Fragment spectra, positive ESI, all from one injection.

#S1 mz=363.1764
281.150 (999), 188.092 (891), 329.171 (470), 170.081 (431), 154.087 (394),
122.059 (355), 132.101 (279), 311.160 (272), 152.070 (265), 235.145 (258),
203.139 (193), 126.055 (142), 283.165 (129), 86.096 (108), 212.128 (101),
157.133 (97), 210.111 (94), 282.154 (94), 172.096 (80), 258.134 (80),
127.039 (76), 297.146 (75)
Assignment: Small ions: 86.096 C5H12N+. Ranked ion formulas (unconfirmed): C15H27N2O8+, score 0.12. Retention time: 36 s.

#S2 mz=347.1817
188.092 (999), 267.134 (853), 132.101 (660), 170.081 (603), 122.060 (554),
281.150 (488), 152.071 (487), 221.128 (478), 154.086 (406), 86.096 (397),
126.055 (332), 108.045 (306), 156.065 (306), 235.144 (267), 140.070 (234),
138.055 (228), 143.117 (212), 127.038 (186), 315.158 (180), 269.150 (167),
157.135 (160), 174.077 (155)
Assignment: Small ions: 86.096 C5H12N+. Ranked ion formulas (unconfirmed): C15H27N2O7+, score 0.48. Retention time: 38 s.

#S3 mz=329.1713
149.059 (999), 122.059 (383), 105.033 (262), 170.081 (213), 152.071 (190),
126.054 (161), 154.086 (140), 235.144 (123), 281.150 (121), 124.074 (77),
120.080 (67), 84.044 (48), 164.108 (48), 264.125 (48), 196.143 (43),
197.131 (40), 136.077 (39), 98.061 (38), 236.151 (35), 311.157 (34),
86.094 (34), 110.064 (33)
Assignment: Ranked ion formulas (unconfirmed): C15H25N2O6+, score 0.81. If right, neutral C15H24N2O6, [M+H]+. If C15H25N2O6+: fragment formulas: 281.150 C14H21N2O4+, 264.125 C14H18NO4+, 235.144 C13H19N2O2+, 170.081 C8H12NO3+, 164.108 C10H14NO+, 154.086 C8H12NO2+, 152.071 C8H10NO2+, 149.059 C9H9O2+, 126.054 C6H8NO2+, 124.074 C7H10NO+, 122.059 C7H8NO+, 120.080 C8H10N+, 105.033 C7H5O+, 84.044 C4H6NO+. Retention time: 39 s.

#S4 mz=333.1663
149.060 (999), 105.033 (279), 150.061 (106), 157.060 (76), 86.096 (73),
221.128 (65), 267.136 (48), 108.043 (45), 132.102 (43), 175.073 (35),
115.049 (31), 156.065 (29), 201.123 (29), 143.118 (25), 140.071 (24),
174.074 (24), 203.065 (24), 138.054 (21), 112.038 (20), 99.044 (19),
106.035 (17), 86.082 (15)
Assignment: Small ions: 86.096 C5H12N+. Ranked ion formulas (unconfirmed): C14H25N2O7+, score 0.26. Retention time: 41 s.

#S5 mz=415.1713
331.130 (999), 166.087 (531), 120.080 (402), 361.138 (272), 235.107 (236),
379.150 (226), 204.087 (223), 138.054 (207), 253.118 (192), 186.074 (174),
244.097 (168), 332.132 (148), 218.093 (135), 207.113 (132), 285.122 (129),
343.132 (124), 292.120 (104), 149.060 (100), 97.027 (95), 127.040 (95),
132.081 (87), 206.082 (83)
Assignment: Precursor loses 2 H2O to 379.150, 3 H2O to 361.138, C6H10O5 to 253.118. Ranked ion formulas (unconfirmed): C22H24FN2O5+, score 0.74; C18H27N2O9+, score 0.25. If right, neutral C22H23FN2O5, [M+H]+. If C22H24FN2O5+: fragments: 379.150 C22H20FN2O3+, 361.138 C22H18FN2O2+, 292.120 C15H18NO5+, 285.122 C16H17N2O3+, 235.107 C12H15N2O3+, 204.087 C8H14NO5+, 186.074 C8H12NO4+, 138.054 C7H8NO2+, 120.080 C8H10N+, 97.027 C5H5O2+. Retention time: 47 s.

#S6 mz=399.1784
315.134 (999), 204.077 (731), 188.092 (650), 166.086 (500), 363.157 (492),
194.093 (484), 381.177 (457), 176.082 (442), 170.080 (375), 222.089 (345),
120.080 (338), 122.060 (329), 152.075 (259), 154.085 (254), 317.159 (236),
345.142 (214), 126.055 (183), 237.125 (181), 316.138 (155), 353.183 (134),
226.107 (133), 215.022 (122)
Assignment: Precursor loses 2 H2O to 363.157, C6H10O5 to 237.125. Ranked ion formulas (unconfirmed): C18H27N2O8+, score 0.10. Retention time: 53 s.

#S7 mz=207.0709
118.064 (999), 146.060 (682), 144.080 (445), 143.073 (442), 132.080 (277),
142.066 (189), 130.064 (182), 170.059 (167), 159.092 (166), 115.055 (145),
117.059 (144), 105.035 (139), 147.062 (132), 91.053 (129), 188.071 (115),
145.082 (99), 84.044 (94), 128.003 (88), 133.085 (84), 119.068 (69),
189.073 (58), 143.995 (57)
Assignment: Small ions: 142.066 C10H8N+. Ranked ion formulas (unconfirmed): C11H12ClN2+, score 0.21. Retention time: 63 s.

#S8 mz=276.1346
120.080 (999) [C8H10N+], 231.113 (193) [C13H15N2O2+], 186.092 (167) [C12H12NO+], 84.044 (150) [C4H6NO+], 121.084 (123),
185.073 (70), 259.108 (49) [C14H15N2O3+], 103.059 (41), 205.050 (34), 86.006 (33),
129.068 (30), 187.038 (29)
Assignment: [M+H]+ of C14H17N3O3; probably Cyclo(S-Phe-S-Gln), NC(=O)CCC1NC(=O)C(Cc2ccccc2)NC1=O or a near isomer. Class: Carboxylic acids and derivatives. Retention time: 75 s.
Candidates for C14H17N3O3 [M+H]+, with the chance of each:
- 0.71 Cyclo(S-Phe-S-Gln), NC(=O)CCC1NC(=O)C(Cc2ccccc2)NC1=O
- 0.29 not listed

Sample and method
Organism or sample type: Homo sapiens
Instrument: maXis
Preparation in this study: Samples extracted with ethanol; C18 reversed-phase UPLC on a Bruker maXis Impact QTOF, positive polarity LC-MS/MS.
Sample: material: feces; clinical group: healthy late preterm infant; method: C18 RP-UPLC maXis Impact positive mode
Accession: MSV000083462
